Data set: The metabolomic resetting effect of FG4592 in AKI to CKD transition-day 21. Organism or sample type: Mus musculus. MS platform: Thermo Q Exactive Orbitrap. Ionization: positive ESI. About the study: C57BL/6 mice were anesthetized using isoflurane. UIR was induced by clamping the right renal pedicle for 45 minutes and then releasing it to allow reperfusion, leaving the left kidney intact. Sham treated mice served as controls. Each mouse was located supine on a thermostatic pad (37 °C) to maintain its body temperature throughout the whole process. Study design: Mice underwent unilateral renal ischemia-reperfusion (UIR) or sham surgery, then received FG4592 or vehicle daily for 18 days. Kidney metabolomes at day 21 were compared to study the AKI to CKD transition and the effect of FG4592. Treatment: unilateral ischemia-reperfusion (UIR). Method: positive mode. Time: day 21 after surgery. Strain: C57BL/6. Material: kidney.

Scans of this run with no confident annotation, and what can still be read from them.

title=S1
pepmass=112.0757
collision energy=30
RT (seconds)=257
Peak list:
53.0029(0.04)
55.0185(0.04)
55.0550(0.34) [C4H7+ (loss of C2H3NO)]
56.0501(0.09) [C3H6N+ (loss of C3H4O)]
56.0583(0.04)
56.9655(0.04)
57.0341(0.04)
57.0454(0.04)
67.0549(0.15) [C5H7+ (loss of CH3NO)]
68.0501(0.29) [C4H6N+ (loss of C2H4O)]
69.0341(0.08) [C4H5O+ (loss of C2H5N)]
69.0704(0.95) [C5H9+ (loss of HNCO)]
70.0293(1.00) [C3H4NO+ (loss of C3H6)]
70.0657(0.24) [C4H8N+ (loss of C2H2O)]
70.0738(0.10)
71.0496(0.05) [C4H7O+ (loss of C2H3N)]
82.0528(0.05)
83.0495(0.10) [C5H7O+ (loss of CH3N)]
83.0607(0.11)
83.0859(0.04)
84.0448(0.17) [C4H6NO+ (loss of C2H4)]
84.0811(0.16) [C5H10N+ (loss of CO)]
88.0046(0.06)
88.0235(0.06)
89.0023(0.04)
94.0289(0.13)
94.0655(0.05) [C6H8N+ (loss of H2O)]
95.0134(0.05)
95.0242(0.14)
95.0495(0.10) [C6H7O+ (loss of NH3)]
95.0606(0.11)
96.0083(0.56)
96.0447(0.13) [C5H6NO+ (loss of CH4)]
97.0096(0.08)
98.0074(0.07)
112.0758(0.54) [C6H10NO+ precursor]
//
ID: Ion C6H10NO+, likely [M+H]+ of C6H9NO; structure open. The spectrum may be mixed.

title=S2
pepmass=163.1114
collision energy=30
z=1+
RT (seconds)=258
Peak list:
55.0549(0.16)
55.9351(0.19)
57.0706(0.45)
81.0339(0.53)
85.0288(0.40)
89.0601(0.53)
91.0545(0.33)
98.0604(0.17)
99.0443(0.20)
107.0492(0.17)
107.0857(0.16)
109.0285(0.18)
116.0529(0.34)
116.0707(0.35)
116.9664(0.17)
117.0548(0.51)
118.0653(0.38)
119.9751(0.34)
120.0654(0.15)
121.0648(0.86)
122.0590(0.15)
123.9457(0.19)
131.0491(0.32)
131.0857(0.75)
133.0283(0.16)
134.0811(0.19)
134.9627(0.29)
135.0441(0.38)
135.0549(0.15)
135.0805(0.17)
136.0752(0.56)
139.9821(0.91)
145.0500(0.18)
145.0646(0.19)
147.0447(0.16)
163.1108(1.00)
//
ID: Tentative composition C11H15O+. The spectrum may be mixed.

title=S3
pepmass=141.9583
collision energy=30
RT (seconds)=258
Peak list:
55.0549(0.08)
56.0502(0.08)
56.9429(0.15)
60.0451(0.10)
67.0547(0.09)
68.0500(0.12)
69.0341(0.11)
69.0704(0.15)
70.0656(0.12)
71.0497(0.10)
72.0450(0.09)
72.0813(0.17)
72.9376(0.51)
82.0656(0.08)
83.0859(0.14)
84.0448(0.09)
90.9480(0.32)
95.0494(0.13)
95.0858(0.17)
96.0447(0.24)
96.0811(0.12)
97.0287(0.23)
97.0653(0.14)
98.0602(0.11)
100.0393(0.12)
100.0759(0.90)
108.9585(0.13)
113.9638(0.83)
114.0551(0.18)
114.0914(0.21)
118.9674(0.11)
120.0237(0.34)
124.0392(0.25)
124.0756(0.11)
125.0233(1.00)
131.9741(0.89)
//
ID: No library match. No formula scored well. Mass differences fit CO to 113.9638.

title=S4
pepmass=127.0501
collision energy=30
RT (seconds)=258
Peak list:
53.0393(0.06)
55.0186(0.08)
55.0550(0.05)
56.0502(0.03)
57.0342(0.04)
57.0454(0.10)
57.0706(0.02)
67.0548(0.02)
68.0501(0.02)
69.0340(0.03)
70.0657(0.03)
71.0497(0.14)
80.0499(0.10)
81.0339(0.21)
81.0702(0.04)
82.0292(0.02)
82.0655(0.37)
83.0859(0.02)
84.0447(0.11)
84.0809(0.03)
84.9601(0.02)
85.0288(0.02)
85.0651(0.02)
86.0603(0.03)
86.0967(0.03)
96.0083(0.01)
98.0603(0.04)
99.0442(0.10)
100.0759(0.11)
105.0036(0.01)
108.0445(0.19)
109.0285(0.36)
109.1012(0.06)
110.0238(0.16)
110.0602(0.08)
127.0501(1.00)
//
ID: Ion C5H7N2O2+, likely [M+H]+ of C5H6N2O2; structure open. The spectrum may be mixed.

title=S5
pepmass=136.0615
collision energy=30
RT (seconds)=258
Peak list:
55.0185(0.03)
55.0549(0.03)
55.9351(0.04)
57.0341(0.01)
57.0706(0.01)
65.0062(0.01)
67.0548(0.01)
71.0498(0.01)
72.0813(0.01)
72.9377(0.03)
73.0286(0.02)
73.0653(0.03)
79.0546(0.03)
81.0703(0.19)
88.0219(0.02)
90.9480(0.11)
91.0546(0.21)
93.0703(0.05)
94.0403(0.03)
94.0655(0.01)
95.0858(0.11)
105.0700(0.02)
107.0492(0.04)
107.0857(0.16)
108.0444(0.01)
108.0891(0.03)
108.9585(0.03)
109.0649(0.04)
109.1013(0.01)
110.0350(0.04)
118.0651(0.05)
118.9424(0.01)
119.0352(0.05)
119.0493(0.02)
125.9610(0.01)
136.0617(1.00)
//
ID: Tentative composition C5H6N5+. The spectrum may be mixed.

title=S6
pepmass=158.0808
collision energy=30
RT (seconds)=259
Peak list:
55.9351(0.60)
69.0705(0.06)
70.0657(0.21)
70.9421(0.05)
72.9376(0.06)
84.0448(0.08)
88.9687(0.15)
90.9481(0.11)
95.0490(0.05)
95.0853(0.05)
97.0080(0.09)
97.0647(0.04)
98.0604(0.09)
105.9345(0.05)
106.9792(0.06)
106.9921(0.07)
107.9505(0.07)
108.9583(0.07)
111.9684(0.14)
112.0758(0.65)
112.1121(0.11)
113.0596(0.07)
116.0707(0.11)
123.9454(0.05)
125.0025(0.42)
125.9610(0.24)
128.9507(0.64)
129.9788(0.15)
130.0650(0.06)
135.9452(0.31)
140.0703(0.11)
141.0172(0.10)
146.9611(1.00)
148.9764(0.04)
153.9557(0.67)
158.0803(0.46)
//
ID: The ion is C7H12NO3+. A better scan would help confirm this. Some main peaks are unassigned, so the spectrum may be mixed. The spectrum may be mixed.

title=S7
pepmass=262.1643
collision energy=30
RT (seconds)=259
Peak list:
60.0815(0.15) [C3H10N+]
85.0288(1.00) [C4H5O2+ (loss of C8H19NO3)]
88.0402(0.02)
104.1069(0.03)
116.0529(0.02)
136.0755(0.66) [C8H10NO+ (loss of C4H14O4)]
137.0790(0.03)
144.1020(0.03)
145.0496(0.39) [C6H9O4+ (loss of C6H15NO)]
165.0544(0.07)
182.0816(0.03)
185.0808(0.03)
216.0321(0.76)
217.0352(0.03)
244.0463(0.02)
262.1644(0.87) [C12H24NO5+ precursor]
//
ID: Tentatively the lipid CAR 5:0;O (C12H23NO5, [M+H]+).

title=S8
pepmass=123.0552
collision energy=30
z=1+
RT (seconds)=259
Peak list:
53.0394(0.01) [C4H5+ (loss of C2H2N2O)]
67.0548(0.01) [C5H7+ (loss of CN2O)]
68.0501(0.01) [C4H6N+ (loss of C2HNO)]
79.0182(0.01) [C5H3O+ (loss of CH4N2)]
79.0547(0.02)
80.0499(0.09) [C5H6N+ (loss of HNCO)]
81.0703(0.02)
88.0236(0.02)
94.0654(0.01)
95.0495(0.09)
95.0859(0.01)
96.0447(0.10) [C5H6NO+ (loss of HCN)]
96.0809(0.01)
104.0709(0.01)
105.0336(0.01)
105.0448(0.01) [C6H5N2+ (loss of H2O)]
105.0700(0.04)
106.0289(0.01) [C6H4NO+ (loss of NH3)]
112.0394(0.02)
123.0553(1.00) [C6H7N2O+ precursor]
//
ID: Tentatively Nicotinamide, NC(=O)c1cccnc1 (C6H6N2O, [M+H]+). Likely class: Pyridines and derivatives.
Structure candidates for C6H6N2O [M+H]+, most likely first: Nicotinamide, NC(=O)c1cccnc1: 0.66 | other: 0.34
